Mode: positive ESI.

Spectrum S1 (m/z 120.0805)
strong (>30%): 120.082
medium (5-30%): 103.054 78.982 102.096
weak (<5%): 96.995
Ion formula C8H10N+; adduct and structure open. RT 37 s.

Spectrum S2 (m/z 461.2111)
strong (>30%): 242.100 [C9H17NNaO5+]
medium (5-30%): 253.061 243.101 330.069 147.071 255.068 321.015
weak (<5%): 90.978 206.958 332.131 [C12H23NNaO8+] 359.793 276.090 301.987 409.991 340.058 344.147
Ion formula C18H34N2NaO10+; adduct and structure open. A better scan would help confirm this. RT 52 s.

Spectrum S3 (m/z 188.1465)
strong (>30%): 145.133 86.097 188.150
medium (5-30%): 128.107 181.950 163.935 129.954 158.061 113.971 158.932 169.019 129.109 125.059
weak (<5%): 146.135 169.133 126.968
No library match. Formula: undetermined. Small ions: 86.097 C5H12N+. Possible markers: 86.097 (leucine or isoleucine immonium). RT 75 s.

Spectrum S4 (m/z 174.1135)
strong (>30%): 100.076 [C5H10NO+]
medium (5-30%): 150.014 174.112 [C8H16NO3+ precursor] 132.004
weak (<5%): 160.027 83.049 [C5H7O+] 122.018 104.010 110.911 101.078 118.088
Tentative composition C8H16NO3+. A better scan would help confirm this. RT 84 s.

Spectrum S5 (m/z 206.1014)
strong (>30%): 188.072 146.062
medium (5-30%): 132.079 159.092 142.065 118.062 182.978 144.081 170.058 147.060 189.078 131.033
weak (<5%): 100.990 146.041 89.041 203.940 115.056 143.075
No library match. Formula: undetermined. Small ions: 144.081 C10H10N+. RT 86 s.

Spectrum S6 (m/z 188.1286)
strong (>30%): 100.076 [C5H10NO+]
medium (5-30%): 188.127 [C9H18NO3+ precursor] 101.079
weak (<5%): 101.059 [C5H9O2+] 146.063 118.086 162.004 170.155 181.950 145.072 163.937 181.011
Ion C9H18NO3+, likely [M+H]+ of C9H17NO3; structure open. A better scan would help confirm this. RT 132 s.

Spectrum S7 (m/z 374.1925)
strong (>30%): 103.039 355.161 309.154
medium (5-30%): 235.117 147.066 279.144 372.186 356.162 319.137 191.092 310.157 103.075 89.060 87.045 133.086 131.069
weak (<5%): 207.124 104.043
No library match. Formula: undetermined. Small ions: 103.039 C4H7O3+, 89.060 C4H9O2+, 87.045 C4H7O2+. RT 143 s.

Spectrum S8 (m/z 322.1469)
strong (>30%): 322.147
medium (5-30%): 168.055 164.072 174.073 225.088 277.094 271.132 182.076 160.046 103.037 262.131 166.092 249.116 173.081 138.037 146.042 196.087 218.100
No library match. Formula: undetermined. RT 179 s.

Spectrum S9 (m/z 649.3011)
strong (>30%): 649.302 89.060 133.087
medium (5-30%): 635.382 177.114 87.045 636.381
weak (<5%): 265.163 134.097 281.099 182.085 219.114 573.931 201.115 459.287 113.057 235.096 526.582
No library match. Formula: undetermined. Small ions: 134.097 C9H12N+, 89.060 C4H9O2+, 87.045 C4H7O2+. Possible markers: 89.060 (polyethylene glycol unit). RT 179 s.

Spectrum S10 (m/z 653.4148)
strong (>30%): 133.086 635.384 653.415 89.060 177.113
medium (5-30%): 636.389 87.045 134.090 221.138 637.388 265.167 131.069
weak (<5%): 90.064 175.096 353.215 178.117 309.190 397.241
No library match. Formula: undetermined. Small ions: 89.060 C4H9O2+, 87.045 C4H7O2+. Possible markers: 89.060 (polyethylene glycol unit). RT 180 s.

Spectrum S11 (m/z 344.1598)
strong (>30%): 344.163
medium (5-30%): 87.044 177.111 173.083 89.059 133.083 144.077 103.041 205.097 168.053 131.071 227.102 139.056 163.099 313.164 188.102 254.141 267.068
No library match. Candidate ion formulas, none certain: C18H22N3O4+, score 0.36. Small ions: 131.071 C6H11O3+, 87.044 C4H7O2+. RT 183 s.

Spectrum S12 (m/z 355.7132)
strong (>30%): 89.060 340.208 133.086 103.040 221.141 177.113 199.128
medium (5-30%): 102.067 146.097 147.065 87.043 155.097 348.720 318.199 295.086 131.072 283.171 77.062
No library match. Formula: undetermined. Small ions: 146.097 C10H12N+, 103.040 C4H7O3+, 89.060 C4H9O2+, 87.043 C4H7O2+. Possible markers: 89.060 (polyethylene glycol unit). RT 187 s.

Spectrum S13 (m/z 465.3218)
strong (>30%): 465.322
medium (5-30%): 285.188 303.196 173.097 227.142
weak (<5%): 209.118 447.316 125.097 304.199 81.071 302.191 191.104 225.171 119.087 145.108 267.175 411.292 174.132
Ion formula C27H45O6+; adduct and structure open. RT 193 s.

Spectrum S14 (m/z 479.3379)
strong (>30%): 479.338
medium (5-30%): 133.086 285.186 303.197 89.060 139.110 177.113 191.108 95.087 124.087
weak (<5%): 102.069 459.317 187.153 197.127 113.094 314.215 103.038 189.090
Tentative composition C28H47O6+. A better scan would help confirm this. RT 206 s.

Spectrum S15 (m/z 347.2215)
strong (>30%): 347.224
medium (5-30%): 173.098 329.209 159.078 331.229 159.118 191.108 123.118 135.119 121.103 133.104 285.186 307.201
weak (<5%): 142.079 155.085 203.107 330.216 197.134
Ion formula C21H31O4+; adduct and structure open. A better scan would help confirm this. RT 208 s.

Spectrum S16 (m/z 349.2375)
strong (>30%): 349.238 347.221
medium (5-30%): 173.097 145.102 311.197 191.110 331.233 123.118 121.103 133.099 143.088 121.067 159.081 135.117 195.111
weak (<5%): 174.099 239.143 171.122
Ion formula C21H33O4+; adduct and structure open. RT 209 s.

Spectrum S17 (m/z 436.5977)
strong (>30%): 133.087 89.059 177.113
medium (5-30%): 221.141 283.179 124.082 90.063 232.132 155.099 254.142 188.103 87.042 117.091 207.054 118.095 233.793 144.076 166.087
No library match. Formula: undetermined. Small ions: 89.059 C4H9O2+. Possible markers: 89.059 (polyethylene glycol unit). RT 218 s.

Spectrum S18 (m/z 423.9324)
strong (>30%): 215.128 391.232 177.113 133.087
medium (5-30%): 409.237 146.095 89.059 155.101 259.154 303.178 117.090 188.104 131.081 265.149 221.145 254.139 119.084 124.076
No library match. Formula: undetermined. Small ions: 131.081 C5H11N2O2+, 124.076 C7H10NO+, 89.059 C4H9O2+. Possible markers: 89.059 (polyethylene glycol unit). RT 218 s.

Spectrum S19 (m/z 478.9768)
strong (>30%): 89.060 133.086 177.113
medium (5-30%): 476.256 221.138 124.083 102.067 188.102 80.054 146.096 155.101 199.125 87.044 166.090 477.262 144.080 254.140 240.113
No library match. Formula: undetermined. Small ions: 146.096 C10H12N+, 144.080 C10H10N+, 89.060 C4H9O2+, 87.044 C4H7O2+. Possible markers: 89.060 (polyethylene glycol unit). RT 223 s.

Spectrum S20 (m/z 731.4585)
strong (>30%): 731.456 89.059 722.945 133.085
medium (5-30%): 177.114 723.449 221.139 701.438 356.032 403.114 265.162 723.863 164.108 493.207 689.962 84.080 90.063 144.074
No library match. Formula: undetermined. Small ions: 164.108 C10H14NO+, 89.059 C4H9O2+, 84.080 C5H10N+. Possible markers: 89.059 (polyethylene glycol unit), 84.080 (lysine or pipecolate immonium). RT 224 s.

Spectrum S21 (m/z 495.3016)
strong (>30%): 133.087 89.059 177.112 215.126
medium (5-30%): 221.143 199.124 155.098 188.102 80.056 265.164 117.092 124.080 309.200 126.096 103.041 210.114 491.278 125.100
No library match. Formula: undetermined. Small ions: 117.092 C6H13O2+, 89.059 C4H9O2+. Possible markers: 89.059 (polyethylene glycol unit). RT 225 s.

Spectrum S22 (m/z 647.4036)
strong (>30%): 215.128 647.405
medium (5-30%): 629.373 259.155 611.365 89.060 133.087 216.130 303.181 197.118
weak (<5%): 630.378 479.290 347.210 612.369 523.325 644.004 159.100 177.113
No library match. Formula: undetermined. Small ions: 89.060 C4H9O2+. RT 234 s.

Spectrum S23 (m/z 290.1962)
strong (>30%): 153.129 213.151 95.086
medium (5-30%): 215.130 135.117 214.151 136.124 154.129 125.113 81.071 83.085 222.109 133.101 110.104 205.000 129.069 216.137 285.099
Tentative composition C14H28NO5+. A better scan would help confirm this. Some main peaks are unassigned, so the spectrum may be mixed. RT 260 s.

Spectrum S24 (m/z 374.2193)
strong (>30%): 177.128 [C12H17O+] 237.151 [C17H19N+•] 297.166
medium (5-30%): 159.119 93.070 [C7H9+] 91.061 95.049 [C6H7O+] 133.105 298.175 261.122 229.100 372.255 121.094 169.088 296.209 327.998 137.098 329.160 [C16H25O7+]
Tentative composition C18H32NO7+. A better scan would help confirm this. RT 269 s.

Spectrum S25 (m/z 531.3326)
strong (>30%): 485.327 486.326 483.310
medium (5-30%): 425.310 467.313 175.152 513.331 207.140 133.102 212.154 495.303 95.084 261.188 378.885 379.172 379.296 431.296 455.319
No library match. Formula: undetermined. Neutral losses: CH2O2 to 485.327. RT 270 s.

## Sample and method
Organism or sample type: Homo sapiens
Acquired on: maXis
Study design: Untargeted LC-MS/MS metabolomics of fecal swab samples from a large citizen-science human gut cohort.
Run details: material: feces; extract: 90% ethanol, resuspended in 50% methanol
Study: AmericanGut3K dataset
